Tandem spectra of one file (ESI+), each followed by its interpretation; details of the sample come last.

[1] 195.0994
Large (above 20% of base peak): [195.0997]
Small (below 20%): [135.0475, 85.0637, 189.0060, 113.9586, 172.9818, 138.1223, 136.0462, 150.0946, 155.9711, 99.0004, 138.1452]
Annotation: Best ion formula, uncertain: C9H16NaO3+. A better scan would help confirm this. tR 1.6 min.

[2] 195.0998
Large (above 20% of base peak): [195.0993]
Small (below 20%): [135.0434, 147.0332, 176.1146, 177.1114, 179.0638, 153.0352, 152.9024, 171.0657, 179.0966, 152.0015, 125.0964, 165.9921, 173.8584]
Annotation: Best ion formula, uncertain: C9H16NaO3+. A better scan would help confirm this. tR 1.6 min.

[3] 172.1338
Large (above 20% of base peak): [172.1333 [C9H18NO2+ precursor], 154.1234 [C9H16NO+ (loss of H2O)]]
Small (below 20%): [137.0970 [C9H13O+ (loss of H2O + NH3)], 109.1007 [C8H13+ (loss of CH5NO2)], 114.0913 [C6H12NO+ (loss of C3H6O)], 125.9903, 96.0893, 155.0334, 152.9526, 135.0432, 88.9541, 119.0832, 131.9275, 130.0592]
Annotation: Tentatively gabapentin, NCC1(CC(=O)O)CCCCC1 (C9H17NO2, [M+H]+). A better scan would help confirm this. tR 1.6 min.
Chance of each structure for C9H17NO2 [M+H]+: gabapentin, NCC1(CC(=O)O)CCCCC1, p=0.52; 5-hydroxy-5-propan-2-ylazepan-2-one, CC(C)C1(O)CCNC(=O)CC1, p=0.06; other, p=0.42

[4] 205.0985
Large (above 20% of base peak): [188.0707 [C11H10NO2+ (loss of NH3)], 146.0601 [C9H8NO+ (loss of C2H5NO)], 144.0819 [C10H10N+ (loss of CH3NO2)]]
Small (below 20%): [205.1011, 118.0687, 170.0581, 142.0676, 158.1218, 178.1232, 145.0584, 169.0745, 169.0949, 147.0623, 84.9623]
Annotation: Likely Tryptophan, NC(Cc1c[nH]c2ccccc12)C(=O)O (C11H12N2O2, [M+H]+). A better scan would help confirm this. tR 1.6 min.
Chance of each structure for C11H12N2O2 [M+H]+: Tryptophan, NC(Cc1c[nH]c2ccccc12)C(=O)O, p=0.87; other, p=0.13

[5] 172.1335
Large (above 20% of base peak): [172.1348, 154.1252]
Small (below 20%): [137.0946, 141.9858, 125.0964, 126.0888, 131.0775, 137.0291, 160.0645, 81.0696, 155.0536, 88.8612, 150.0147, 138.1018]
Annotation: Composition C9H18NO2+; not identified further. tR 1.5 min.

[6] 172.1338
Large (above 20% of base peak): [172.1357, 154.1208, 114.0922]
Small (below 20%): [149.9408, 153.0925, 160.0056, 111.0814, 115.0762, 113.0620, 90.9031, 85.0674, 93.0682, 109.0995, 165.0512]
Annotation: Low-mass fragments fit 115.0762 C6H11O2+, 114.0922 C6H12NO+, 111.0814 C7H11O+. tR 1.6 min.

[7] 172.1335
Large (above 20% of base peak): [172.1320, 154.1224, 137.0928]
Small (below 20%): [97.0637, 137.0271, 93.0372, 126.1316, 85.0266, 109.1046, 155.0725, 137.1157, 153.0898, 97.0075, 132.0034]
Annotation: Likely formula C9H17NO2 ([M+H]+, ion C9H18NO2+). tR 1.5 min.

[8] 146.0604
Large (above 20% of base peak): [146.0605 [C9H8NO+ precursor], 118.0658 [C8H8N+ (loss of CO)]]
Small (below 20%): [91.0529, 144.0788, 103.0534, 99.0443, 121.9669, 119.0675, 127.0412, 143.0679, 117.0613, 118.0224, 128.9474, 113.0213]
Annotation: Composition C9H8NO+; not identified further. A better scan would help confirm this. tR 1.5 min.

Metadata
Organism or sample type: Homo sapiens
Acquired on: maXis 4G
Study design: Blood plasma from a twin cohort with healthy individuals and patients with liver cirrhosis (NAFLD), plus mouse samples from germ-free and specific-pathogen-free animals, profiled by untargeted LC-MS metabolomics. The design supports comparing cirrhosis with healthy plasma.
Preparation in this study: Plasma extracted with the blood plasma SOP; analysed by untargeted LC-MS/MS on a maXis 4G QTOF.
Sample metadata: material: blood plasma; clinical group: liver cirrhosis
Data set: Nobel twin study blood plasma
